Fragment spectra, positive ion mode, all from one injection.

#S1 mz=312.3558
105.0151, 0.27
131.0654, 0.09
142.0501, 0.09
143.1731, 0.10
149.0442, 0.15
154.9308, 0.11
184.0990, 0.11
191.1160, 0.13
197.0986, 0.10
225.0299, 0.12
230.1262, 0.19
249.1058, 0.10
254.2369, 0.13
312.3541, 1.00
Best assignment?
No annotation. Retention time: 8.1 min.

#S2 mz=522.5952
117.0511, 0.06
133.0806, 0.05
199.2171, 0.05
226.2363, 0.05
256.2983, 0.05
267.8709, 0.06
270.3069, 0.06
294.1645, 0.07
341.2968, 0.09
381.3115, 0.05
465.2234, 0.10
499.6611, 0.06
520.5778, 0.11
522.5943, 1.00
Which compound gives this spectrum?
Ion formula probably C36H76N+. Retention time: 9.7 min.

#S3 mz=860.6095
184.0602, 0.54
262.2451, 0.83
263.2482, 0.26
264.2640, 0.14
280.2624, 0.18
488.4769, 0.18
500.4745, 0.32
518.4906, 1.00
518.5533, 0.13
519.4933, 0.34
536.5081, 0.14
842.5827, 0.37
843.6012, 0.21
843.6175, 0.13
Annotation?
Precursor loses C12H20O10 to 536.5081. Peaks explained: 518.4906 C34H64NO2+, 280.2624 C18H34NO+, 184.0602 C8H10NO4+. C46H86NO13+; most likely C46H85NO13 as [M+H]+. No structure assigned. Retention time: 9.7 min.

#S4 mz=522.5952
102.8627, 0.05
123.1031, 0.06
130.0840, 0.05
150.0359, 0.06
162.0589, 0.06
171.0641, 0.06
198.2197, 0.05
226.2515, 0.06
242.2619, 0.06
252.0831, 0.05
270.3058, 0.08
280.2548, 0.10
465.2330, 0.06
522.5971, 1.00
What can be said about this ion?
Ion formula probably C36H76N+. A better scan would help confirm this. Retention time: 9.8 min.

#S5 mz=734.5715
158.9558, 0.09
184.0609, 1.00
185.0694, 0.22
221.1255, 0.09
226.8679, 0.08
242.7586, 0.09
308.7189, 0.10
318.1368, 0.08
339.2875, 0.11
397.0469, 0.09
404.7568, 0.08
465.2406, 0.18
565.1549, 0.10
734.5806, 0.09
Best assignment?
Ion formula probably C40H81NO8P+. A better scan would help confirm this. Estimated probability 0.83. Retention time: 10.0 min.

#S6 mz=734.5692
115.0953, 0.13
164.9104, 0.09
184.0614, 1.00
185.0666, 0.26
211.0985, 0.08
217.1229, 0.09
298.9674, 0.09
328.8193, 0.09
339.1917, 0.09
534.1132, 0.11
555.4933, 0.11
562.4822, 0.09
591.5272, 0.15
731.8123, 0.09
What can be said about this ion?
Ion formula probably C40H81NO8P+. Estimated probability 0.68. Retention time: 10.2 min.

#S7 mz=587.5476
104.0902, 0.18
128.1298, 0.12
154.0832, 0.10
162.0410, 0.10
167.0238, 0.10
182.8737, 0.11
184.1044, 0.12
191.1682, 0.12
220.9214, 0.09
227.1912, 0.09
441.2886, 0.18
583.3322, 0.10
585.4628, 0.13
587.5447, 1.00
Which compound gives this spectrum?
Ion formula probably C36H72N2NaO2+. Another ion of the same compound would help confirm this. Retention time: 10.4 min.

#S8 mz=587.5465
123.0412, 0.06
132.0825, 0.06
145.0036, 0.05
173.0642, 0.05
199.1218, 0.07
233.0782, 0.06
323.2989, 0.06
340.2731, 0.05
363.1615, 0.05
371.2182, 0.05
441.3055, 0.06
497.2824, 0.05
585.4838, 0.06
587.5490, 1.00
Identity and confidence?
Ion formula probably C36H72N2NaO2+. Another ion of the same compound would help confirm this. Retention time: 10.4 min.

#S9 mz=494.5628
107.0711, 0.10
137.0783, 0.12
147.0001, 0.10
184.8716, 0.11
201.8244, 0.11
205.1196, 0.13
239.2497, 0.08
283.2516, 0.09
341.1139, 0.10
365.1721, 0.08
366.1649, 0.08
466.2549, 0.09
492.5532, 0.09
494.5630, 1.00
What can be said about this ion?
Ion formula probably C34H72N+. A better scan would help confirm this. Retention time: 10.5 min.

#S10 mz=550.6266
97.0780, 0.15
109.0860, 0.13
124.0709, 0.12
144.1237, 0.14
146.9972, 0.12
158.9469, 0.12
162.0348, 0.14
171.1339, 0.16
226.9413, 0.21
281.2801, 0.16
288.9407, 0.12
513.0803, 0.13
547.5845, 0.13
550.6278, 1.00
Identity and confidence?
Ion formula probably C38H80N+. Some main peaks are unassigned, so the spectrum may be mixed. Retention time: 12.0 min.

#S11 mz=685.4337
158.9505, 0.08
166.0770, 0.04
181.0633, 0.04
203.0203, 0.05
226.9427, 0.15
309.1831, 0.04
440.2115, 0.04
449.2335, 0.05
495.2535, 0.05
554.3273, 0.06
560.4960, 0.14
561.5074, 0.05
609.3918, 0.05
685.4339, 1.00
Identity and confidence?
Composition C42H63NaO4P+; not identified further. Another ion of the same compound would help confirm this. Retention time: 12.6 min.

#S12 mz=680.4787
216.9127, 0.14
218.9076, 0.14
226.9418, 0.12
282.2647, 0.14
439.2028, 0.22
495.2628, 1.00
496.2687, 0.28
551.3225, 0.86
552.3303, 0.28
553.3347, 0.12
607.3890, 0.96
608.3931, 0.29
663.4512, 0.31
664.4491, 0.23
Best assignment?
Precursor loses NH3 to 663.4512. Ion formula probably C42H67NO4P+. Class: Organic phosphoric acids and derivatives. A better scan would help confirm this. Estimated probability 0.84. Retention time: 12.6 min.

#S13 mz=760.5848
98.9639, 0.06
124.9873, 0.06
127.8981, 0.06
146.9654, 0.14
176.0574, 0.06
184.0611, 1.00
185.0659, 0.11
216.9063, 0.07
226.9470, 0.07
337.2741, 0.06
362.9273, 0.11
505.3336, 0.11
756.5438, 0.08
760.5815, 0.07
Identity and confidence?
Ion formula probably C42H83NO8P+. Estimated probability 0.80. Retention time: 13.1 min.

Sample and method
Source: Homo sapiens
Mass spectrometer: maXis
Run details: material: sputum; method: C18 reversed-phase, positive ESI, maXis qTOF
Title: Cross Sectional CF Sputum Samples
Keywords: cystic fibrosis, sputum
Accession: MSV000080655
